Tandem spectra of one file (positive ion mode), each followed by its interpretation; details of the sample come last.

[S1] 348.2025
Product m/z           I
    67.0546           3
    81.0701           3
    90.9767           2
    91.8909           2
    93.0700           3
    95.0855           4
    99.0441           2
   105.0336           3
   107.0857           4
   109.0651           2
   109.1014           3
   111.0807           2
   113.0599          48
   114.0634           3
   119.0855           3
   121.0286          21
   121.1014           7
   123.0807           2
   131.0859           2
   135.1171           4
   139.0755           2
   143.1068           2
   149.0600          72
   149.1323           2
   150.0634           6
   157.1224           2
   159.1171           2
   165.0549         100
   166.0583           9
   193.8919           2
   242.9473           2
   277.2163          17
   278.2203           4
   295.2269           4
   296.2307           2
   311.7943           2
Best ion formula, uncertain: C16H30NO7+. (p = 0.50). Elutes at 4.4 min.
Fragment ions: m/z 107.0857 C8H11+; m/z 113.0599 C6H9O2+; m/z 121.0286 C7H5O2+; m/z 121.1014 C9H13+; m/z 149.0600 C9H9O2+; m/z 165.0549 C9H9O3+
Chance of each structure for C16H26O7 [M+NH4]+: Tetraethylene glycol dimethacrylate, C=C(C)C(=O)OCCOCCOCCOCCOC(=O)C(=C)C (43%); not listed (57%)

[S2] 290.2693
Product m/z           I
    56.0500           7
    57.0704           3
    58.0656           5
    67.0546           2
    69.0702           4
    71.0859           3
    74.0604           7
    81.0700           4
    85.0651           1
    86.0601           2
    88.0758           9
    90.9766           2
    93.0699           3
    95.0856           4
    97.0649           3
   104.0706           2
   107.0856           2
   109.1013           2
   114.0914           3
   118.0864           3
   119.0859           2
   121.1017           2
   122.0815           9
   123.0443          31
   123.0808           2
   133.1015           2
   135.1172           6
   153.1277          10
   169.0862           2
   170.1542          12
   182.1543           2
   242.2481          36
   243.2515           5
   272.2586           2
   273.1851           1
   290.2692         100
Best ion formula, uncertain: C16H36NO3+. (p = 0.87). Elutes at 4.4 min.
Fragment ions: m/z 56.0500 C3H6N+; m/z 57.0704 C4H9+; m/z 58.0656 C3H8N+; m/z 67.0546 C5H7+; m/z 69.0702 C5H9+; m/z 71.0859 C5H11+; m/z 74.0604 C3H8NO+; m/z 81.0700 C6H9+; m/z 85.0651 C5H9O+; m/z 86.0601 C4H8NO+; m/z 88.0758 C4H10NO+; m/z 93.0699 C7H9+; m/z 95.0856 C7H11+; m/z 97.0649 C6H9O+; m/z 104.0706 C4H10NO2+; m/z 107.0856 C8H11+; m/z 109.1013 C8H13+; m/z 114.0914 C6H12NO+; m/z 118.0864 C5H12NO2+; m/z 119.0859 C9H11+; m/z 121.1017 C9H13+; m/z 122.0815 C4H12NO3+; m/z 123.0808 C8H11O+; m/z 133.1015 C10H13+; m/z 135.1172 C10H15+; m/z 153.1277 C10H17O+; m/z 242.2481 C15H32NO+ loss of CH4O2; m/z 272.2586 C16H34NO2+ loss of H2O; m/z 290.2692 precursor
Chance of each structure for C16H32O3 [M+NH4]+: 16-hydroxypalmitic acid, O=C(O)CCCCCCCCCCCCCCCO (10%); hydroxyhexadecanoate, CCCCCCCCCCCCCCC(O)C(=O)O (3%); not listed (87%)

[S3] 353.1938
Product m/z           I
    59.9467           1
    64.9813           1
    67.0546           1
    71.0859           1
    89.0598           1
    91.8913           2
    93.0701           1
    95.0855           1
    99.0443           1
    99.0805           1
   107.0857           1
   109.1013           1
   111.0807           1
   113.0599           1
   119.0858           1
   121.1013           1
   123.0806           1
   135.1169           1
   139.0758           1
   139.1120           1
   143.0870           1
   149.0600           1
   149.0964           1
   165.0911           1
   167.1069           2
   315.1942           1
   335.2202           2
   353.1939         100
Ion C17H30NaO6+, likely [M+Na]+ of C17H30O6; structure open. Likely class: Fatty Acyls. Another ion of the same compound would help confirm this. (p = 0.90). Elutes at 4.4 min.
Fragment ions: m/z 67.0546 C5H7+; m/z 71.0859 C5H11+; m/z 89.0598 C4H9O2+; m/z 93.0701 C7H9+; m/z 95.0855 C7H11+; m/z 99.0443 C5H7O2+; m/z 99.0805 C6H11O+; m/z 107.0857 C8H11+; m/z 109.1013 C8H13+; m/z 111.0807 C7H11O+; m/z 113.0599 C6H9O2+; m/z 119.0858 C9H11+; m/z 121.1013 C9H13+; m/z 123.0806 C8H11O+; m/z 135.1169 C10H15+; m/z 139.0758 C8H11O2+; m/z 139.1120 C9H15O+; m/z 149.0600 C9H9O2+; m/z 149.0964 C10H13O+; m/z 165.0911 C10H13O2+; m/z 167.1069 C10H15O2+; m/z 353.1939 precursor

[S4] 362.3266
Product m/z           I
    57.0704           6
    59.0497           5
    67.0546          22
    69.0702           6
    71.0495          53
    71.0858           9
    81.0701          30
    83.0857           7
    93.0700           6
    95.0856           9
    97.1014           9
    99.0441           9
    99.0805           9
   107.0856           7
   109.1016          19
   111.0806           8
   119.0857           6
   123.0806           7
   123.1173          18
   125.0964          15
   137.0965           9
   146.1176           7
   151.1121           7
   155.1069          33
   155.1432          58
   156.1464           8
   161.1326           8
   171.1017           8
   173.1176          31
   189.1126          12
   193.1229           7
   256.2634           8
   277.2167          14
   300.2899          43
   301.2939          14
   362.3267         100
Best ion formula, uncertain: C20H44NO4+. This scan alone may not settle the call. (p = 0.67). Elutes at 4.4 min.
Fragment ions: m/z 57.0704 C4H9+; m/z 59.0497 C3H7O+; m/z 67.0546 C5H7+; m/z 69.0702 C5H9+; m/z 71.0495 C4H7O+; m/z 71.0858 C5H11+; m/z 81.0701 C6H9+; m/z 83.0857 C6H11+; m/z 93.0700 C7H9+; m/z 95.0856 C7H11+; m/z 97.1014 C7H13+; m/z 99.0441 C5H7O2+; m/z 99.0805 C6H11O+; m/z 107.0856 C8H11+; m/z 109.1016 C8H13+; m/z 111.0806 C7H11O+; m/z 119.0857 C9H11+; m/z 123.0806 C8H11O+; m/z 123.1173 C9H15+; m/z 125.0964 C8H13O+; m/z 137.0965 C9H13O+; m/z 146.1176 C7H16NO2+; m/z 151.1121 C10H15O+; m/z 155.1069 C9H15O2+; m/z 155.1432 C10H19O+; m/z 161.1326 C12H17+; m/z 171.1017 C9H15O3+; m/z 173.1176 C9H17O3+; m/z 189.1126 C9H17O4+; m/z 256.2634 C16H34NO+; m/z 300.2899 C18H38NO2+ loss of C2H6O2; m/z 362.3267 precursor
Chance of each structure for C20H43NO4 [M+H]+: CCCCCCCCCCCCN(CCOCCO)CCOCCO (31%); not listed (69%)

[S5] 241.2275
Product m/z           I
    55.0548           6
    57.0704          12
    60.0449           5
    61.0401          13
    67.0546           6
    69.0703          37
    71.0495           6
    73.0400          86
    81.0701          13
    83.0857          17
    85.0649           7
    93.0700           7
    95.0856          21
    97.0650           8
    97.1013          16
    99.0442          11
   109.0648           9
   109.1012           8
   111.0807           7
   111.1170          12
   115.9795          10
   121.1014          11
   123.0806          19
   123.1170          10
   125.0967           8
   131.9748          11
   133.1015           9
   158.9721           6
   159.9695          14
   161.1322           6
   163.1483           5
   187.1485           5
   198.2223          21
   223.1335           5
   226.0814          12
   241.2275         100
Ion C14H29N2O+, likely [M+H]+ of C14H28N2O; structure open. (p = 0.71). Elutes at 4.4 min.
Fragment ions: m/z 55.0548 C4H7+; m/z 57.0704 C4H9+; m/z 60.0449 C2H6NO+; m/z 67.0546 C5H7+; m/z 69.0703 C5H9+; m/z 71.0495 C4H7O+; m/z 73.0400 C2H5N2O+; m/z 81.0701 C6H9+; m/z 83.0857 C6H11+; m/z 85.0649 C5H9O+; m/z 93.0700 C7H9+; m/z 95.0856 C7H11+; m/z 97.0650 C6H9O+; m/z 97.1013 C7H13+; m/z 109.0648 C7H9O+; m/z 109.1012 C8H13+; m/z 111.0807 C7H11O+; m/z 111.1170 C8H15+; m/z 121.1014 C9H13+; m/z 123.0806 C8H11O+; m/z 123.1170 C9H15+; m/z 125.0967 C8H13O+; m/z 163.1483 C12H19+ loss of C2H10N2O; m/z 198.2223 C13H28N+ loss of HNCO; m/z 241.2275 precursor

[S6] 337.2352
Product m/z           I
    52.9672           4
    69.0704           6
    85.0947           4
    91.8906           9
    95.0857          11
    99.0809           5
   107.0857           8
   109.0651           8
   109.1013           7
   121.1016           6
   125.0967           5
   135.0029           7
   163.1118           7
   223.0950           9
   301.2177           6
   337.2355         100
Ion C18H34NaO4+, likely [M+Na]+ of C18H34O4; structure open. Another ion of the same compound would help confirm this. (p = 0.89). Elutes at 4.4 min.
Fragment ions: m/z 69.0704 C5H9+; m/z 95.0857 C7H11+; m/z 99.0809 C6H11O+; m/z 107.0857 C8H11+; m/z 109.0651 C7H9O+; m/z 109.1013 C8H13+; m/z 121.1016 C9H13+; m/z 125.0967 C8H13O+; m/z 163.1118 C11H15O+; m/z 223.0950 C10H16NaO4+; m/z 337.2355 precursor

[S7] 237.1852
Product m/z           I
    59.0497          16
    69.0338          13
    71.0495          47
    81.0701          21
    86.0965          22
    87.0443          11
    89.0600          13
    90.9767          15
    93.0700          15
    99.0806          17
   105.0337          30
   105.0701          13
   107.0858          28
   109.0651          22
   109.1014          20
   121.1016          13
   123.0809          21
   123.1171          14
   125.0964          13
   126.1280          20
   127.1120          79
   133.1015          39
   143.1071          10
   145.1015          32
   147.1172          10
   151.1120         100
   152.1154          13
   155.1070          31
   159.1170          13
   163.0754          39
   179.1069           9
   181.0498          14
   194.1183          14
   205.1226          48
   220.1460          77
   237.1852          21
Fragments with one fitting formula: 155.1070 C9H15O2+, 151.1120 C10H15O+, 147.1172 C11H15+, 143.1071 C8H15O2+, 133.1015 C10H13+, 127.1120 C8H15O+, 125.0964 C8H13O+, 123.1171 C9H15+, 123.0809 C8H11O+, 121.1016 C9H13+, 109.1014 C8H13+, 109.0651 C7H9O+, 107.0858 C8H11+, 105.0701 C8H9+, 99.0806 C6H11O+, 93.0700 C7H9+, 89.0600 C4H9O2+, 87.0443 C4H7O2+, 86.0965 C5H12N+, 81.0701 C6H9+, 71.0495 C4H7O+, 69.0338 C4H5O+, 59.0497 C3H7O+. Often a marker: 86.0965 (leucine or isoleucine immonium); isomers are possible. Formula: undetermined. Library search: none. Elutes at 4.4 min.

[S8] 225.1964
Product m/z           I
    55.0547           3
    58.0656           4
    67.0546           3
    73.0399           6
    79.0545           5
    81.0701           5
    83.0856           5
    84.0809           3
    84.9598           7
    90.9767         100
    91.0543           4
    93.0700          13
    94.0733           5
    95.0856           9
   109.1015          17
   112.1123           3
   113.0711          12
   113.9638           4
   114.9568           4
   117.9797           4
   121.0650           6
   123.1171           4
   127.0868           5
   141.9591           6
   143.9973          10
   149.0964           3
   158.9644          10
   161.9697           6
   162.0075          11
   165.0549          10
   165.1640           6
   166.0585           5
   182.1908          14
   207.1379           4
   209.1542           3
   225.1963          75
Best ion formula, uncertain: C13H25N2O+. The call may need more than this one scan. Elutes at 4.4 min.

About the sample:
Sample origin: Homo sapiens
MS platform: Q Exactive
Study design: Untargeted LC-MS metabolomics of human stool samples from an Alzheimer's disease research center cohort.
Material: stool
Title: U19 Stanford ADRC Samples
Accession: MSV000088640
